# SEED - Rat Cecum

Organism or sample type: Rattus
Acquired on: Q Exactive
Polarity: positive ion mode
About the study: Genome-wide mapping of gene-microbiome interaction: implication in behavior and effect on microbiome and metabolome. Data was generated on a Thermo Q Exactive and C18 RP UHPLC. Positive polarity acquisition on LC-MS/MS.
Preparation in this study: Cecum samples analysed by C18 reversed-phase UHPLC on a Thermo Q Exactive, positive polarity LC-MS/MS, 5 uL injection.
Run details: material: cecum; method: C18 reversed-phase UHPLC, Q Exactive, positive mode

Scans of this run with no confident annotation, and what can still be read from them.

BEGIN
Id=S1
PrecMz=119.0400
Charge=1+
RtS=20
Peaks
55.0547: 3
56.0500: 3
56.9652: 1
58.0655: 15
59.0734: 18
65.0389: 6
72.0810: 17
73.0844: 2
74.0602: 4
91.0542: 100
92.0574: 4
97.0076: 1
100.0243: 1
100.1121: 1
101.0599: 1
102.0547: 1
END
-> Fragments with one fitting formula: 58.0655 C3H8N+.

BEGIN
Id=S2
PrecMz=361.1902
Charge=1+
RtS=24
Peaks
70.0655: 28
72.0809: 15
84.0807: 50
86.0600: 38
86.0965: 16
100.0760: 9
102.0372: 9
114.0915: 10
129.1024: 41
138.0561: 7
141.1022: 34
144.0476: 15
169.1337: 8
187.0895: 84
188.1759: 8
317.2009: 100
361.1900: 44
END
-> Candidate ion formulas, none certain: C15H29N4O4S+ 0.14. Mass differences fit CO2 to 317.2009. Fragments with one fitting formula: 169.1337 C9H17N2O+, 141.1022 C7H13N2O+, 129.1024 C6H13N2O+, 114.0915 C6H12NO+, 100.0760 C5H10NO+, 86.0965 C5H12N+, 86.0600 C4H8NO+, 84.0807 C5H10N+, 72.0809 C4H10N+, 70.0655 C4H8N+. Commonly read as 86.0965 (leucine or isoleucine immonium), 84.0807 (lysine or pipecolate immonium), 70.0655 (proline immonium), though other structures fit.

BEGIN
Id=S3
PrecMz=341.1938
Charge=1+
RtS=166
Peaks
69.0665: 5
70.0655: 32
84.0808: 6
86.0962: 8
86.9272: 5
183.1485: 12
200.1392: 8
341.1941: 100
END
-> Fragments with one fitting formula: 86.0962 C5H12N+, 84.0808 C5H10N+, 70.0655 C4H8N+. Commonly read as 86.0962 (leucine or isoleucine immonium), 84.0808 (lysine or pipecolate immonium), 70.0655 (proline immonium), though other structures fit.

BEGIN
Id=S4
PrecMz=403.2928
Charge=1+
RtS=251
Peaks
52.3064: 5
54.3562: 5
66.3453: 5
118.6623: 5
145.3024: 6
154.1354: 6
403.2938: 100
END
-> Composition C22H40N2NaO3+; not identified further. Another ion of the same compound would help confirm this.

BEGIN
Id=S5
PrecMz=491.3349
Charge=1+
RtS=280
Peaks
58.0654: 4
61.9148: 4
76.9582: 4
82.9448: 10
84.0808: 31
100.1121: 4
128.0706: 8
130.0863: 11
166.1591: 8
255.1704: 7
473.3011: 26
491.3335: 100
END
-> Fragments with one fitting formula: 166.1591 C11H20N+, 130.0863 C6H12NO2+, 128.0706 C6H10NO2+, 100.1121 C6H14N+, 84.0808 C5H10N+, 58.0654 C3H8N+. Commonly read as 84.0808 (lysine or pipecolate immonium), though other structures fit.

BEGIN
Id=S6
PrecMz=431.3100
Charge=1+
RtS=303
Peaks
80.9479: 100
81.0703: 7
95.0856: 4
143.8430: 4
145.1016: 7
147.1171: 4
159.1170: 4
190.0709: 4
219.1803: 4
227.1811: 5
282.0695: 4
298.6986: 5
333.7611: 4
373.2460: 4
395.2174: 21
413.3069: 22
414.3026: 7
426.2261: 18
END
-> Fragments with one fitting formula: 145.1016 C11H13+, 81.0703 C6H9+.

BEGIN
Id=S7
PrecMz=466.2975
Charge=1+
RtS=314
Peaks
75.0265: 100 (C3H7S+)
81.0698: 6 (C6H9+)
92.0527: 26 (C3H10NS+)
95.0856: 4 (C7H11+)
107.0853: 6 (C8H11+)
109.1012: 5 (C8H13+)
121.1010: 5 (C9H13+)
123.8587: 4
126.0217: 40 (C2H8NO3S+)
135.1169: 6 (C10H15+)
147.1163: 6 (C11H15+)
149.1328: 5 (C11H17+)
163.1483: 5 (C12H19+)
177.1272: 4 (C12H17O+)
323.2717: 5
341.2859: 4 (C21H41OS+)
418.3329: 5
466.2990: 19 (C26H44NO4S+ (precursor))
END
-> Best ion formula, uncertain: C26H44NO4S+.

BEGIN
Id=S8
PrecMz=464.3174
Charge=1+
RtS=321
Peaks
75.0264: 100 (C3H7S+)
81.0698: 6 (C6H9+)
92.0527: 20 (C3H10NS+)
119.0857: 6 (C9H11+)
147.1172: 10 (C11H15+)
159.1177: 5
185.7945: 6
215.1793: 25 (C16H23+)
309.2570: 11 (C23H33+)
337.2531: 7 (C24H33O+)
355.2638: 9 (C24H35O2+)
377.6674: 5
464.3167: 28 (C27H46NO3S+ (precursor))
END
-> Best ion formula, uncertain: C27H46NO3S+. Likely class: Steroids and steroid derivatives.
Ranked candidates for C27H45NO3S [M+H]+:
CSCCNC(=O)CCC(C)C1CCC2C3CCC4CC(O)CCC4(C)C3CC(=O)C12C (in silico) (0.14)
other (0.86)

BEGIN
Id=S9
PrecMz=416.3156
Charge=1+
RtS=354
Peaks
76.0395: 100 (C2H6NO2+)
81.0700: 27 (C6H9+)
93.0697: 11 (C7H9+)
95.0854: 13 (C7H11+)
107.0853: 27 (C8H11+)
109.1009: 13 (C8H13+)
119.0852: 11 (C9H11+)
121.1011: 16 (C9H13+)
135.1168: 43 (C10H15+)
147.1170: 12 (C11H15+)
149.1323: 16 (C11H17+)
159.1166: 12 (C12H15+)
161.1325: 12 (C12H17+)
177.1275: 10 (C12H17O+)
201.1634: 11 (C15H21+)
323.2738: 36 (C24H35+ (loss of C2H7NO3))
341.2818: 47
416.3180: 67 (C26H42NO3+ (precursor))
END
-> Likely Glycolithocholic acid, CC(CCC(=O)NCC(=O)O)C1CCC2C3CCC4CC(O)CCC4(C)C3CCC12C (C26H43NO4, [M+H-H2O]+). Likely class: Steroids and steroid derivatives.
Ranked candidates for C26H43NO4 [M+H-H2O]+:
Glycolithocholic acid, CC(CCC(=O)NCC(=O)O)C1CCC2C3CCC4CC(O)CCC4(C)C3CCC12C (0.80)
other (0.20)
